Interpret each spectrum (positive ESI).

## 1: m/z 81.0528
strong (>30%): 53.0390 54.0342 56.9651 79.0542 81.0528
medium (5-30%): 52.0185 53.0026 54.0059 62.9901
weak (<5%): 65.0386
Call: No formula scored well. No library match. Observed at 637 s.

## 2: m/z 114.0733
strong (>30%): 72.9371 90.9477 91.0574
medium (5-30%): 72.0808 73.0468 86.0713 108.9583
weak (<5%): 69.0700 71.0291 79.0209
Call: No formula scored well. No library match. Observed at 641 s.

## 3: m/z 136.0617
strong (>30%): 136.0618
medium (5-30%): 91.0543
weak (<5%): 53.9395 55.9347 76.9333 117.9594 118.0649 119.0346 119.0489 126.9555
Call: The ion is C5H6N5+. Observed at 639 s.

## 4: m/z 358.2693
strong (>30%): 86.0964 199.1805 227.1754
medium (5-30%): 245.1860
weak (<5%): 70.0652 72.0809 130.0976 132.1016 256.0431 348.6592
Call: C18H36N3O4+; most likely C18H35N3O4 as [M+H]+. No structure assigned. Observed at 635 s.
Possible structures for C18H35N3O4 [M+H]+ (probability): Leu-leu-leu, CC(C)CC(N)C(=O)NC(CC(C)C)C(=O)NC(CC(C)C)C(=O)O 0.15; Ile-Ile-Ile, CCC(C)C(N)C(=O)NC(C(=O)NC(C(=O)O)C(C)CC)C(C)CC 0.04; other 0.81
Fragment ions: 245.1860 C12H25N2O3+; 227.1754 C12H23N2O2+; 199.1805 C11H23N2O+; 86.0964 C5H12N+

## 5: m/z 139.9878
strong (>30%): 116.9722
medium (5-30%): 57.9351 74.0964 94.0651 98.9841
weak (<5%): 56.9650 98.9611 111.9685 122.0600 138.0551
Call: Reads as inorganic or metal-containing ion. Observed at 640 s.

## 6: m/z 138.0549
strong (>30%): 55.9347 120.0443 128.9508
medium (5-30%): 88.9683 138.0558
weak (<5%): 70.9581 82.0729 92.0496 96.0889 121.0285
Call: The ion is C7H8NO2+. Much of the strong signal is not assigned to this ion. Observed at 637 s.

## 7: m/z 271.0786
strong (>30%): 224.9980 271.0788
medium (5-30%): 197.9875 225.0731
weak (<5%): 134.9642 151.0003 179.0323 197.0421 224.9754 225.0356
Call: C10H16NaO7+; most likely C10H16O7 as [M+Na]+. No structure assigned. Observed at 633 s.

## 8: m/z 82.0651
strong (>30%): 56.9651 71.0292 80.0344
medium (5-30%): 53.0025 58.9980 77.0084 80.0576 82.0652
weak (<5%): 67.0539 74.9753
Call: The ion is C5H8N+. This ion alone may not settle the call. Much of the strong signal is not assigned to this ion. Observed at 636 s.

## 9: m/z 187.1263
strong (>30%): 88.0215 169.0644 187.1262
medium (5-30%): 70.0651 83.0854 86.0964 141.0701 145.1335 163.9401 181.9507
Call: [M+H]+ of C9H18N2S; best candidate, uncertain: 3-cyclohexyl-1,1-dimethylthiourea, CN(C)C(=S)NC1CCCCC1. A better scan would help confirm this. Observed at 638 s.
Possible structures for C9H18N2S [M+H]+ (probability): 3-cyclohexyl-1,1-dimethylthiourea, CN(C)C(=S)NC1CCCCC1 0.53; other 0.47
Fragment ions: 187.1262 C9H19N2S+ (precursor); 88.0215 C3H6NS+; 86.0964 C5H12N+; 83.0854 C6H11+; 70.0651 C4H8N+

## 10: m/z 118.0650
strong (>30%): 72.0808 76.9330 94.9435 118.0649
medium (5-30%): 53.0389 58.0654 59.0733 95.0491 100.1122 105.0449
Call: The ion is C8H8N+. Observed at 637 s.

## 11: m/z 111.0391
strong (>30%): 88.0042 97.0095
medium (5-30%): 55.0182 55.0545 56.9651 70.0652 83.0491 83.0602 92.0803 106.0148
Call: No formula scored well. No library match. Observed at 641 s.

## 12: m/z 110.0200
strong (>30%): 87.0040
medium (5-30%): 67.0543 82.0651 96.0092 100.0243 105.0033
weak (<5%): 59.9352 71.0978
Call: Likely magnesium adduct ion: MgC2H4N3O+. A better scan would help confirm this. Observed at 638 s.

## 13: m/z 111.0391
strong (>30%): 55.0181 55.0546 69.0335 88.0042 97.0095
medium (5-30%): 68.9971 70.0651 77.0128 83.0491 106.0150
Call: No formula scored well. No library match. Observed at 635 s.

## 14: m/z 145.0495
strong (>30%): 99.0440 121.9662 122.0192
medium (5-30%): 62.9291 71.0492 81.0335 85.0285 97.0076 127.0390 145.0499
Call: The ion is C6H9O4+. Observed at 642 s.
Fragment ions: 145.0499 C6H9O4+ (precursor); 127.0390 C6H7O3+; 99.0440 C5H7O2+; 85.0285 C4H5O2+; 81.0335 C5H5O+; 71.0492 C4H7O+

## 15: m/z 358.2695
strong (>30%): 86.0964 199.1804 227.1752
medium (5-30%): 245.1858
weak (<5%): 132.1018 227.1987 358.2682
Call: C18H36N3O4+; most likely C18H35N3O4 as [M+H]+. No structure assigned. Observed at 642 s.
Possible structures for C18H35N3O4 [M+H]+ (probability): Leu-leu-leu, CC(C)CC(N)C(=O)NC(CC(C)C)C(=O)NC(CC(C)C)C(=O)O 0.15; Ile-Ile-Ile, CCC(C)C(N)C(=O)NC(C(=O)NC(C(=O)O)C(C)CC)C(C)CC 0.04; other 0.81
Fragment ions: 358.2682 C18H36N3O4+ (precursor); 245.1858 C12H25N2O3+; 227.1752 C12H23N2O2+; 199.1804 C11H23N2O+; 86.0964 C5H12N+

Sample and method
Source: Homo sapiens
Sample metadata: material: vaginal fluid; method: LC-MS/MS positive, data-dependent MS2 setting IE1
Data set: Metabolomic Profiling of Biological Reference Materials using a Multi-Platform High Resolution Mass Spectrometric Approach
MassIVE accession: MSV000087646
